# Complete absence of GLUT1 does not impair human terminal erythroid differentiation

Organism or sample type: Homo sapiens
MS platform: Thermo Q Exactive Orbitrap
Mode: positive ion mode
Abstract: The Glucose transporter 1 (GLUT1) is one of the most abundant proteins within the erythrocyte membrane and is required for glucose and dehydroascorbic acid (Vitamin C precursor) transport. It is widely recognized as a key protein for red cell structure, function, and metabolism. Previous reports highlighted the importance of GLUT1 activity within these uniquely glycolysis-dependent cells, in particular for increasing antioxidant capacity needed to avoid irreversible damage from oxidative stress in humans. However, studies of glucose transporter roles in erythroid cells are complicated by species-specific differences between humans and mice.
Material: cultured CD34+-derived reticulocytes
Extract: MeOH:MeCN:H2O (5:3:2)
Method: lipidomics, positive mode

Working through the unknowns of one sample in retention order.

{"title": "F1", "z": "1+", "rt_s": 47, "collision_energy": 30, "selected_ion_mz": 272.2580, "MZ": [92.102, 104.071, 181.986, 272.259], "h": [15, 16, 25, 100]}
Tentative composition C16H34NO2+. The spectrum may be mixed.

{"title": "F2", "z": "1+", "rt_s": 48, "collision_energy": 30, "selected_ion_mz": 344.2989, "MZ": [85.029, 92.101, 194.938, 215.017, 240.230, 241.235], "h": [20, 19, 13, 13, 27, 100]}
The ion is C19H39N2O3+. What was isolated is the M+1 isotope of that ion. The spectrum may be mixed.

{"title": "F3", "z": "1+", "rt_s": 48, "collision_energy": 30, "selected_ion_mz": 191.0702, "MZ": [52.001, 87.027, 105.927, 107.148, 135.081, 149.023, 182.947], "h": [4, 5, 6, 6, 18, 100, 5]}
Tentative composition C11H11O3+. Confidence 0.82. The spectrum may be mixed.
Annotated peaks: 135.081: C9H11O+; 149.023: C8H5O3+
Structure candidates for C11H10O3 [M+H]+, most likely first: 2-methyl-4-oxo-2,3-dihydrochromene-6-carbaldehyde, CC1CC(=O)c2cc(C=O)ccc2O1 0.11; something else 0.89

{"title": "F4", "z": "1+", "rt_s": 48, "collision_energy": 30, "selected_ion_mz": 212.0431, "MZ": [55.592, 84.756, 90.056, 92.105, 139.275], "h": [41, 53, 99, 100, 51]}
The ion is C4H11N3O5P+. A better scan would help confirm this. Some main peaks are unassigned, so the spectrum may be mixed.

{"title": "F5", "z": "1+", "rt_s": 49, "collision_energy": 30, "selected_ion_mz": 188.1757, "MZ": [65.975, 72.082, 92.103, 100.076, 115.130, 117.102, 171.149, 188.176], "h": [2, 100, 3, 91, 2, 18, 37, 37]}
Tentatively N1-Acetylspermidine, CC(=O)NCCCNCCCCN (C9H21N3O, [M+H]+). Class: Carboximidic acids and derivatives. Confidence 0.52.
Annotated peaks: 72.082: C4H10N+; 100.076: C5H10NO+; 117.102: C5H13N2O+; 171.149: C9H19N2O+; 188.176: C9H22N3O+ (precursor)
Structure candidates for C9H21N3O [M+H]+, most likely first: N1-Acetylspermidine, CC(=O)NCCCNCCCCN 0.52; N8-Acetylspermidine, CC(=O)NCCCCNCCCN 0.06; something else 0.42

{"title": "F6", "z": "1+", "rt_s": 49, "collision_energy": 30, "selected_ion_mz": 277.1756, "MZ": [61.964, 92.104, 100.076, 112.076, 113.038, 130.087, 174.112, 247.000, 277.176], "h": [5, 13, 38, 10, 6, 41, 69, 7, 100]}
Tentative composition C12H25N2O5+. Confidence 0.81. The spectrum may be mixed.
Annotated peaks: 100.076: C5H10NO+; 112.076: C6H10NO+; 113.038: C9H5+; 130.087: C6H12NO2+; 174.112: C8H16NO3+; 277.176: C12H25N2O5+ (precursor)

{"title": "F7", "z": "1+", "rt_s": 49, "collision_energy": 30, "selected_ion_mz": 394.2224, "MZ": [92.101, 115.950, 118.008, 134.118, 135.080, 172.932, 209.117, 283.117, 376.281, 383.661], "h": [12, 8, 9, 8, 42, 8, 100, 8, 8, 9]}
[M+NH4]+ of C21H28O6, probably Bisphenol A bis(2,3-dihydroxypropyl) ether, CC(C)(c1ccc(OCC(O)CO)cc1)c1ccc(OCC(O)CO)cc1. A better scan would help confirm this. Confidence 0.78.
Annotated peaks: 135.080: C9H11O+; 209.117: C12H17O3+ (piece *C(C)(C)c1ccc(OCC(O)CO)cc1)
Structure candidates for C21H28O6 [M+NH4]+, most likely first: Bisphenol A bis(2,3-dihydroxypropyl) ether, CC(C)(c1ccc(OCC(O)CO)cc1)c1ccc(OCC(O)CO)cc1 0.78; something else 0.22

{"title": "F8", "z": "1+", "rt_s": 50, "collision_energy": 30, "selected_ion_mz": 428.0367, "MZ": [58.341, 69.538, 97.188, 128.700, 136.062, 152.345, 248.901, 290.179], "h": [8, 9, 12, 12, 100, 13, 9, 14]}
[M+H]+ of C10H15N5O10P2; a weak lead is Adenosine 3',5'-diphosphate, Nc1ncnc2c1ncn2C1OC(COP(=O)(O)O)C(OP(=O)(O)O)C1O or something close to it. Class: Purine nucleotides. Confidence 0.61.
Structure candidates for C10H15N5O10P2 [M+H]+, most likely first: Adenosine 3',5'-diphosphate, Nc1ncnc2c1ncn2C1OC(COP(=O)(O)O)C(OP(=O)(O)O)C1O 0.34; Adenosine 5'-diphosphate, Nc1ncnc2c1ncn2C1OC(COP(=O)(O)OP(=O)(O)O)C(O)C1O 0.08; adenosine-2'-5'-diphosphate, Nc1ncnc2c1ncn2C1OC(COP(=O)(O)O)C(O)C1OP(=O)(O)O 0.08; something else 0.50

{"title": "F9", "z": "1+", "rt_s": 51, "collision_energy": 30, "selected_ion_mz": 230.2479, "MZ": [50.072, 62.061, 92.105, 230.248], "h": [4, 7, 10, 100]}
The ion is C14H32NO+.

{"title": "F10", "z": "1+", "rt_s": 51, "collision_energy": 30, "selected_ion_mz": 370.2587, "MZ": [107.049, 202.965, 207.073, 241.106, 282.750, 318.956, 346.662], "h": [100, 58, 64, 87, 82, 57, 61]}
Tentative composition C20H36NO5+. Some main peaks are unassigned, so the spectrum may be mixed.

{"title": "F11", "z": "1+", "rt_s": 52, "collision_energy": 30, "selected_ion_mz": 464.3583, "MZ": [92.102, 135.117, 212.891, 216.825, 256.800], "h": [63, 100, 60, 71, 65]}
Tentative composition C24H50NO7+. Some main peaks are unassigned, so the spectrum may be mixed.

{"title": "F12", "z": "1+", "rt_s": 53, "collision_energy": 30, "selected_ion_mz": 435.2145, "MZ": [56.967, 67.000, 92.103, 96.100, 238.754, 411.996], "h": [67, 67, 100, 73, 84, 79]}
Tentative composition C22H36KO6+. This ion alone may not settle the call. Some main peaks are unassigned, so the spectrum may be mixed.

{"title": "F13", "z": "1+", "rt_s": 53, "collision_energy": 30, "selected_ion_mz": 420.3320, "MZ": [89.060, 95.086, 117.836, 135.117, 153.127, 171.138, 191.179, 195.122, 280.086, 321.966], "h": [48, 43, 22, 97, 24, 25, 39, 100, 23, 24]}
Tentative composition C22H46NO6+. Confidence 0.70.
Annotated peaks: 95.086: C7H11+; 135.117: C10H15+; 153.127: C10H17O+; 171.138: C10H19O2+; 195.122: C8H19O5+
Structure candidates for C22H42O6 [M+NH4]+, most likely first: Span 40, CCCCCCCCCCCCCCCC(=O)OCC(O)C1OCC(O)C1O 0.13; something else 0.87

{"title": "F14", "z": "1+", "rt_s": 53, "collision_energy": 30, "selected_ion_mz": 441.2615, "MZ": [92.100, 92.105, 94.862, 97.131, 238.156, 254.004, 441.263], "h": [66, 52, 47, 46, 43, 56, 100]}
Tentative composition C22H42KO6+. This ion alone may not settle the call. Some main peaks are unassigned, so the spectrum may be mixed.

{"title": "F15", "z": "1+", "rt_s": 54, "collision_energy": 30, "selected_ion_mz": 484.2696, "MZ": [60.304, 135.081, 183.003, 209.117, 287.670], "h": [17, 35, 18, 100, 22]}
Tentative composition C28H38NO6+. This ion alone may not settle the call.

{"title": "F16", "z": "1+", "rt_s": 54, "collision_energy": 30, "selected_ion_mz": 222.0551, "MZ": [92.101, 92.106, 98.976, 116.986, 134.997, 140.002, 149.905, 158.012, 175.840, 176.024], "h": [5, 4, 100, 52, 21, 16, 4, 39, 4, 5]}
Probably not a sample metabolite as such: calcium adduct ion, CaC8H12N3O2+. Confidence 0.70. The spectrum may be mixed.

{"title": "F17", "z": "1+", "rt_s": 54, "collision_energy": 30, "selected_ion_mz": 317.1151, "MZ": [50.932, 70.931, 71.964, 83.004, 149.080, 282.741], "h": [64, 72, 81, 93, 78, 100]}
The ion is C16H22KO4+. This ion alone may not settle the call. Some main peaks are unassigned, so the spectrum may be mixed.

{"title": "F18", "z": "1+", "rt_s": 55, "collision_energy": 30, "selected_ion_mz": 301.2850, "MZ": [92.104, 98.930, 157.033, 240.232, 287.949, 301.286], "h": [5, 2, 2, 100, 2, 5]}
Ion C17H37N2O2+, likely [M+H]+ of C17H36N2O2; structure open.

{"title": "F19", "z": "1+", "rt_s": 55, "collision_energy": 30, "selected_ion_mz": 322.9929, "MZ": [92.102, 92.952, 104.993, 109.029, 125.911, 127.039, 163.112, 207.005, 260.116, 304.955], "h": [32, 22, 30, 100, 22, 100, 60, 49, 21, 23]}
The ion is C6H13O11P2+. Some main peaks are unassigned, so the spectrum may be mixed. The spectrum may be mixed.

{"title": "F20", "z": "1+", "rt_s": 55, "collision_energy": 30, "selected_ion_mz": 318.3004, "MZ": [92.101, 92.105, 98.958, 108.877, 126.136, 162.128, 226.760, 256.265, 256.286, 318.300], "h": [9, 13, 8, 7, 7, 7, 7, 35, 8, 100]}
The ion is C18H40NO3+.

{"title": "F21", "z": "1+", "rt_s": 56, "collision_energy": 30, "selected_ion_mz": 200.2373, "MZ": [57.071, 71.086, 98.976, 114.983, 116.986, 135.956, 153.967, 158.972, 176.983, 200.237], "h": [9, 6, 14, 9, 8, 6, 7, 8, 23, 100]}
Tentative composition C13H30N+. The spectrum may be mixed.

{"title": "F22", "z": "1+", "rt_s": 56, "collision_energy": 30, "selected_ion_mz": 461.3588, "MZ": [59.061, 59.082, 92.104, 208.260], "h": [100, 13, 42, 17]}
Tentative composition C24H49N2O6+. This ion alone may not settle the call. Confidence 0.63.
Annotated peaks: 59.061: C2H7N2+

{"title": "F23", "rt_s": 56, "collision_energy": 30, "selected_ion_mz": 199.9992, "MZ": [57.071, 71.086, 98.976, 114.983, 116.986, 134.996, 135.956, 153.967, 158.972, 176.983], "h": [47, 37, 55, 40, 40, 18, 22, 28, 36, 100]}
Likely inorganic or metal-containing ion. Confidence 0.80. The spectrum may be mixed.

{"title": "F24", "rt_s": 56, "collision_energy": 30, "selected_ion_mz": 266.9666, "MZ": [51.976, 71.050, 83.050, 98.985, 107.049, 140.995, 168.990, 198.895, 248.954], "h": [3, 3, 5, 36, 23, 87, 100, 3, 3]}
Tentatively 2,3-Bisphosphoglyceric acid, O=C(O)C(COP(=O)(O)O)OP(=O)(O)O (C3H8O10P2, [M+H]+). Class: Organic phosphonic acids and derivatives. Confidence 0.57.
Annotated peaks: 98.985: H4O4P+; 140.995: C2H6O5P+; 168.990: C3H6O6P+
Structure candidates for C3H8O10P2 [M+H]+, most likely first: 2,3-Bisphosphoglyceric acid, O=C(O)C(COP(=O)(O)O)OP(=O)(O)O 0.57; 1,3-Bisphosphoglyceric acid, O=C(OP(=O)(O)O)C(O)COP(=O)(O)O 0.09; (1,2-dihydroxy-3-oxo-3-phosphonooxypropyl)phosphonic acid, O=C(OP(=O)(O)O)C(O)C(O)P(=O)(O)O 0.03; something else 0.31

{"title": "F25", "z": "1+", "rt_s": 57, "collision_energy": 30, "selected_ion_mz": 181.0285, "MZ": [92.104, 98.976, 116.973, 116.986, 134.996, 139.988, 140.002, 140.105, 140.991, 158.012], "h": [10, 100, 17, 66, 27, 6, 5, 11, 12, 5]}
Likely inorganic or metal-containing ion. Confidence 0.80.

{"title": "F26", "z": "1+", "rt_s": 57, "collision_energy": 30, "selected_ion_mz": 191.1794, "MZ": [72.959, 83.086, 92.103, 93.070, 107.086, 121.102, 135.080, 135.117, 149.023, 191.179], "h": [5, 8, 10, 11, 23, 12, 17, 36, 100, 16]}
Tentative composition C14H23+. The call may need more than this one scan. The spectrum may be mixed.

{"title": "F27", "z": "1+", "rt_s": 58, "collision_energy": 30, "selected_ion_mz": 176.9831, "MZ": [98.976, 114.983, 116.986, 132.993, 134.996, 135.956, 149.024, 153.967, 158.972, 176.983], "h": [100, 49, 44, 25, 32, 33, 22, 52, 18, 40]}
Likely inorganic or metal-containing ion. Confidence 0.80. The spectrum may be mixed.

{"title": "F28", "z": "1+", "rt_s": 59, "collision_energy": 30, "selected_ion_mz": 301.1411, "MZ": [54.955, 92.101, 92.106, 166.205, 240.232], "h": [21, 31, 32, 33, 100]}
Tentative composition C16H22NaO4+. Some main peaks are unassigned, so the spectrum may be mixed. The spectrum may be mixed.

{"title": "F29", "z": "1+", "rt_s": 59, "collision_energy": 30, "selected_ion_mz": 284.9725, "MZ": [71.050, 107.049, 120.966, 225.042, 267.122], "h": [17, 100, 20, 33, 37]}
Probably not a sample metabolite as such: salt cluster ion, C6H9O6Na3K+. A better scan would help confirm this. Confidence 0.92. The spectrum may be mixed.

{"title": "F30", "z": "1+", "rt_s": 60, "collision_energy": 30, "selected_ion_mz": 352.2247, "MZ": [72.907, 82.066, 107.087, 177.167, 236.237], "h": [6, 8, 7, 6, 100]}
The ion is C16H35NO5P+. Some main peaks are unassigned, so the spectrum may be mixed.

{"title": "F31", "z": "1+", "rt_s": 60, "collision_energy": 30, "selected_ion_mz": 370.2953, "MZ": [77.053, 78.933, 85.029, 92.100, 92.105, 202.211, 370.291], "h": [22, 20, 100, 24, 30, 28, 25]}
Tentative composition C21H40NO4+.

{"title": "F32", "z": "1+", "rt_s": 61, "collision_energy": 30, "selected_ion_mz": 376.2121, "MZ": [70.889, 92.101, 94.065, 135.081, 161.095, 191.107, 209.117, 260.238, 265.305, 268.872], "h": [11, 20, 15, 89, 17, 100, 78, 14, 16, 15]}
[M+NH4]+ of C21H26O5, probably Bisphenol A (2,3-dihydroxypropyl) glycidyl ether, CC(C)(c1ccc(OCC(O)CO)cc1)c1ccc(OCC2CO2)cc1. Class: Benzene and substituted derivatives. Confidence 0.86.
Annotated peaks: 135.081: C9H11O+; 191.107: C12H15O2+ (piece *C(C)(C)c1ccc(OCC2CO2)cc1); 209.117: C12H17O3+ (piece *C(C)(C)c1ccc(OCC(O)CO)cc1); 260.238: C18H30N+
Structure candidates for C21H26O5 [M+NH4]+, most likely first: Bisphenol A (2,3-dihydroxypropyl) glycidyl ether, CC(C)(c1ccc(OCC(O)CO)cc1)c1ccc(OCC2CO2)cc1 0.86; something else 0.14

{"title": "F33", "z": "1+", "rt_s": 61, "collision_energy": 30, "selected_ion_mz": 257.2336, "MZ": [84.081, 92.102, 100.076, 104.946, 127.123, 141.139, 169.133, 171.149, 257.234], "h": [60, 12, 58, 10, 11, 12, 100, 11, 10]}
Ion C13H29N4O+, likely [M+H]+ of C13H28N4O; structure open. Confidence 0.73.
Annotated peaks: 84.081: C5H10N+; 100.076: C5H10NO+; 127.123: C7H15N2+; 141.139: C8H17N2+; 169.133: C9H17N2O+; 171.149: C9H19N2O+; 257.234: C13H29N4O+ (precursor)

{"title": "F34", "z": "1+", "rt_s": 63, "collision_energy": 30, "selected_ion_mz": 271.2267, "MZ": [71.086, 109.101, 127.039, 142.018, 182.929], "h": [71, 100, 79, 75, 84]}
Tentative composition C16H31O3+.
